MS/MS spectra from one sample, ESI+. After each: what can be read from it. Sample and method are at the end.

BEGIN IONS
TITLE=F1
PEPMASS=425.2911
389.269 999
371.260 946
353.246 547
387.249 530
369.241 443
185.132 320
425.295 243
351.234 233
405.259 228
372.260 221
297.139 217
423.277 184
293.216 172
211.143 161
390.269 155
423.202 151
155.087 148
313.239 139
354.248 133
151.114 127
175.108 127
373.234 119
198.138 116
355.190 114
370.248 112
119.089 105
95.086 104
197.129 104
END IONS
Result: Ion formula C24H41O6+; adduct and structure open. This scan alone may not settle the call. tR 4.6 min.

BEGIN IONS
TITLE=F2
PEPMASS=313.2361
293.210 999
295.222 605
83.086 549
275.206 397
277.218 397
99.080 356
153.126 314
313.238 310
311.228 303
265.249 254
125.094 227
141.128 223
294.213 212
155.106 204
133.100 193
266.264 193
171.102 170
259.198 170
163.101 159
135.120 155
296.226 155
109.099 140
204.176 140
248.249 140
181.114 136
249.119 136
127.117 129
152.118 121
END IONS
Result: Ion formula C18H33O4+; adduct and structure open. tR 4.7 min.

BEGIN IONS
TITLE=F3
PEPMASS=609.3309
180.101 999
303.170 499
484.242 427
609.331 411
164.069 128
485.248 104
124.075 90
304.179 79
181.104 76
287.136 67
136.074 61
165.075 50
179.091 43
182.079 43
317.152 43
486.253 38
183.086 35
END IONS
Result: Ion C33H45N4O7+, likely [M+H]+ of C33H44N4O7; structure open. Class: Tetrapyrroles and derivatives. Confidence 0.83. tR 4.7 min.
Peak assignments: 124.075 C7H10NO+ | 164.069 C9H10NO2+ | 179.091 C7H15O5+ | 180.101 C10H14NO2+ | 303.170 C17H23N2O3+ | 304.179 C20H22N3+ | 317.152 C22H21O2+ | 484.242 C26H34N3O6+ | 609.331 precursor
Candidates for C33H44N4O7 [M+H]+, with the chance of each: CCC1=C(C)C(Cc2[nH]c(Cc3[nH]c(CC4NC(=O)C(C)=C4CCO)c(C)c3CCC(=O)O)c(CCC(=O)O)c2C)NC1=O 0.30 | CC=C1C(=O)NC(Cc2[nH]c(Cc3[nH]c(=CC4NC(=O)C(C)C4CC)c(=CO)c3CCC(=O)O)c(CCC(=O)O)c2C)C1C 0.04 | CCC1C(=O)NC(Cc2[nH]c(Cc3[nH]c(C=C4NC(=O)C(C)C4CC)c(C)c3CCC(=O)O)c(CCC(=O)O)c2C)C1=CO 0.04 | other 0.62

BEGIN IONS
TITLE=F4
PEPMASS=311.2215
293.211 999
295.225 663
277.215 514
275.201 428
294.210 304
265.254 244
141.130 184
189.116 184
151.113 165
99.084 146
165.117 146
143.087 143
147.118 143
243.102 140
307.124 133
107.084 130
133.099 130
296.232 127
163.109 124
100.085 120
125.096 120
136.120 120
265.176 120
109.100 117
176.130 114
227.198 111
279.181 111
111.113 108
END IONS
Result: Ion C18H31O4+, likely [M+H]+ of C18H30O4; structure open. tR 4.7 min.

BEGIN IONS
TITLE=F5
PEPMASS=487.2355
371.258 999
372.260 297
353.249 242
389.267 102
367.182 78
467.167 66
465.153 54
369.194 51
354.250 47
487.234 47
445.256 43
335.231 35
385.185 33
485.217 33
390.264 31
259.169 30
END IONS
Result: Tentative composition C24H39O8S+. This scan alone may not settle the call. Some main peaks are unassigned, so the spectrum may be mixed. tR 4.7 min.

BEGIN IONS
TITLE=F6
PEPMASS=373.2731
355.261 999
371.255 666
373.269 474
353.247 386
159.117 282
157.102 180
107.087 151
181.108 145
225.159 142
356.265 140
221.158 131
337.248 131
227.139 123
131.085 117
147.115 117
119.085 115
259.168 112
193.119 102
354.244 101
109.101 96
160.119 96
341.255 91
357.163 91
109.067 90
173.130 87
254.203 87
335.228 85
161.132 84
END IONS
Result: Ion formula C24H37O3+; adduct and structure open. tR 4.7 min.

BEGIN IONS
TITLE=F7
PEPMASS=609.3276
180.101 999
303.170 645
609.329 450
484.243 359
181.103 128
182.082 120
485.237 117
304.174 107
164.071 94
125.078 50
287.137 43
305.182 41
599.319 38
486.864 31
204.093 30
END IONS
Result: Ion C33H45N4O7+, likely [M+H]+ of C33H44N4O7; structure open. Class: Tetrapyrroles and derivatives. Confidence 0.83. tR 4.7 min.
Peak assignments: 164.071 C9H10NO2+ | 180.101 C10H14NO2+ | 303.170 C17H23N2O3+ | 305.182 C12H25N4O5+ | 484.243 C26H34N3O6+ | 485.237 C25H33N4O6+
Candidates for C33H44N4O7 [M+H]+, with the chance of each: CCC1=C(C)C(Cc2[nH]c(Cc3[nH]c(CC4NC(=O)C(C)=C4CCO)c(C)c3CCC(=O)O)c(CCC(=O)O)c2C)NC1=O 0.30 | CC=C1C(=O)NC(Cc2[nH]c(Cc3[nH]c(=CC4NC(=O)C(C)C4CC)c(=CO)c3CCC(=O)O)c(CCC(=O)O)c2C)C1C 0.04 | CCC1C(=O)NC(Cc2[nH]c(Cc3[nH]c(C=C4NC(=O)C(C)C4CC)c(C)c3CCC(=O)O)c(CCC(=O)O)c2C)C1=CO 0.04 | other 0.62

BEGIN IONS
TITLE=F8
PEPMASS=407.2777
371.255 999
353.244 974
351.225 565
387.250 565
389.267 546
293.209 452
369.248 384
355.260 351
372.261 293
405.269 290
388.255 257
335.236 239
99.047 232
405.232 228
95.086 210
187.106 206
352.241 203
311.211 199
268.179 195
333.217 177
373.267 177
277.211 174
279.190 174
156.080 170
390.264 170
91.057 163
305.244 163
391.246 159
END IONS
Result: Ion C24H39O5+, likely [M+H]+ of C24H38O5; structure open. Some main peaks are unassigned, so the spectrum may be mixed. tR 4.7 min.

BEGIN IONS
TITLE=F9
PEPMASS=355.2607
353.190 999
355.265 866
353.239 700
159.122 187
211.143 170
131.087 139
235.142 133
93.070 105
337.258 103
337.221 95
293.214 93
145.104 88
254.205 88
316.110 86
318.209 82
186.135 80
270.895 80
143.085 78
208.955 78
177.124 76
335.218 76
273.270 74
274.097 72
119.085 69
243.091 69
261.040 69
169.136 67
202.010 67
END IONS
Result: By mass alone: 143.085 C11H11+, 119.085 C9H11+, 93.070 C7H9+. Formula: undetermined. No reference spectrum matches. tR 4.7 min.

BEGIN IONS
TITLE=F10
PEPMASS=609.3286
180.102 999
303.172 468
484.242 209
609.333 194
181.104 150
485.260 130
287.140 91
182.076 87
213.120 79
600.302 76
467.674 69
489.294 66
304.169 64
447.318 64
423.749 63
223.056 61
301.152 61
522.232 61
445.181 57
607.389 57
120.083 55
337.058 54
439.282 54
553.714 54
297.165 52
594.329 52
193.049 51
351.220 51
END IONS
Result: Tentative composition C33H45N4O7+. This scan alone may not settle the call. Confidence 0.79. tR 4.7 min.
Peak assignments: 180.102 C10H14NO2+ | 182.076 C4H12N3O5+ | 223.056 C6H11N2O7+ | 287.140 C16H19N2O3+ | 297.165 C11H25N2O7+ | 304.169 C21H22NO+ | 439.282 C28H39O4+ | 484.242 C26H34N3O6+ | 489.294 C27H41N2O6+ | 609.333 precursor

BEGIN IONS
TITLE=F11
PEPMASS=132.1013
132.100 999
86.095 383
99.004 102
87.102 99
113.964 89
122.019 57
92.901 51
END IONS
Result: Ion formula C6H14NO2+; adduct and structure open. This scan alone may not settle the call. tR 4.7 min.

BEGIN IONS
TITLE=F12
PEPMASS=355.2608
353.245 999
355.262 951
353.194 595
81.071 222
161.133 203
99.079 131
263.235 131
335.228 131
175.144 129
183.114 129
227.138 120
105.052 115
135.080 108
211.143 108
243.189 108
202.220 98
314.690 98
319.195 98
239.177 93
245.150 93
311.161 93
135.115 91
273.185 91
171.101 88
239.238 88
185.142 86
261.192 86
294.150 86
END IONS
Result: Ion formula C24H35O2+; adduct and structure open. This scan alone may not settle the call. tR 4.7 min.

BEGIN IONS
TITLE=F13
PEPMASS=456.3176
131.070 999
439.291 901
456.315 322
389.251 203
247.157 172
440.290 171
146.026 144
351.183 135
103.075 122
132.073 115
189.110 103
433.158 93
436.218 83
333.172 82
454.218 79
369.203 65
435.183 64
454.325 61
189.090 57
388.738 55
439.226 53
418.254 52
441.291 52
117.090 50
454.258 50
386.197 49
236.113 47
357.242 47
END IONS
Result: Mass differences fit NH3 to 439.291. By mass alone: 131.070 C6H11O3+, 103.075 C5H11O2+. Candidate ion formulas, none certain: C25H43N3NaO3+ (score 0.19, explains 46%); C21H46NO9+ (score 0.13, explains 45%). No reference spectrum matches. tR 4.8 min.

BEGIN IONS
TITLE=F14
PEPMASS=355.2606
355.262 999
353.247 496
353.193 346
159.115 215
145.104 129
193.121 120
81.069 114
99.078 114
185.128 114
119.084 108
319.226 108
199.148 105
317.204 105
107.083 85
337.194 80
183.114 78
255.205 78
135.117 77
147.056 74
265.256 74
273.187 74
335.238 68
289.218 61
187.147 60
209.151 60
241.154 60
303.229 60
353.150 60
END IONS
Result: Ion formula C24H35O2+; adduct and structure open. This scan alone may not settle the call. tR 4.8 min.

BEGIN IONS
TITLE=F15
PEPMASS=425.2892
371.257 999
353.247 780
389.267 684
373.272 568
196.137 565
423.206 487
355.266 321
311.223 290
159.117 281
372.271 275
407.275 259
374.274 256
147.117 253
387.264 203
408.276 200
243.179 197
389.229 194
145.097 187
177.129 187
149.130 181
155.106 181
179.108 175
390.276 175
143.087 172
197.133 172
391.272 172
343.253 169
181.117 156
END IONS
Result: Ion C24H41O6+, likely [M+H]+ of C24H40O6; structure open. tR 4.8 min.

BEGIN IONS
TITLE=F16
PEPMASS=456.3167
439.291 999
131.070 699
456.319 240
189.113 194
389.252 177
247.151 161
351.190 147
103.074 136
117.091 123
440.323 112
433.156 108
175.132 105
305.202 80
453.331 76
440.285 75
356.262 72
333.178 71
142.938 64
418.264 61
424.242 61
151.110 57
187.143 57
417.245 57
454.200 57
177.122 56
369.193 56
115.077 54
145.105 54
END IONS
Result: Mass differences fit NH3 to 439.291. By mass alone: 131.070 C6H11O3+, 117.091 C6H13O2+. Formula: undetermined. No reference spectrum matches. tR 4.8 min.

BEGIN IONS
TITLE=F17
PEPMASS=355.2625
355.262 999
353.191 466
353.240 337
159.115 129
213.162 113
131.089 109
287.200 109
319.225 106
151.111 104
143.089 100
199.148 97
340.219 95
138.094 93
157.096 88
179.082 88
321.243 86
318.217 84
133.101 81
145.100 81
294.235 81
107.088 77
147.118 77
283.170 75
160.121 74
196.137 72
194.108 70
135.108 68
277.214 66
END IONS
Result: Tentative composition C24H35O2+. tR 4.8 min.

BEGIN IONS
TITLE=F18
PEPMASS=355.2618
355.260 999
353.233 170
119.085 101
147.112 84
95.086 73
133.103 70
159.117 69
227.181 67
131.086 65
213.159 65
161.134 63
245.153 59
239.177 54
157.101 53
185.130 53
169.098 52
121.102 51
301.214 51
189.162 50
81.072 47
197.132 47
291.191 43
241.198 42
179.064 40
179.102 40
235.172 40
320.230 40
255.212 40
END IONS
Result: Ion formula C24H35O2+; adduct and structure open. tR 4.8 min.

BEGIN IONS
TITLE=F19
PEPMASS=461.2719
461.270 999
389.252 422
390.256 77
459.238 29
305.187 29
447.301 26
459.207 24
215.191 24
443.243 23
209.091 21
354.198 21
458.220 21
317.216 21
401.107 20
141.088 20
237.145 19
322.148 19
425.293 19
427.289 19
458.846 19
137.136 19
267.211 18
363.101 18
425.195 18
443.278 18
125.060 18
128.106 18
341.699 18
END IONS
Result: Tentative composition C21H42NaO9+. Another ion of the same compound would help confirm this. Confidence 0.72. tR 4.8 min.
Peak assignments: 125.060 C7H9O2+ | 141.088 C6H14NaO2+ | 237.145 C12H22NaO3+ | 461.270 precursor

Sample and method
Species: Mus musculus
MS platform: maXis
Genotype: wild type
Time: 6 months
Health: obese only
Method: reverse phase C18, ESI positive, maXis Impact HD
Strain: C57Bl/6
Extract: ethanol-water (9:1)
Treatment: high-fat diet
Material: feces
Antibiotics: none
Title: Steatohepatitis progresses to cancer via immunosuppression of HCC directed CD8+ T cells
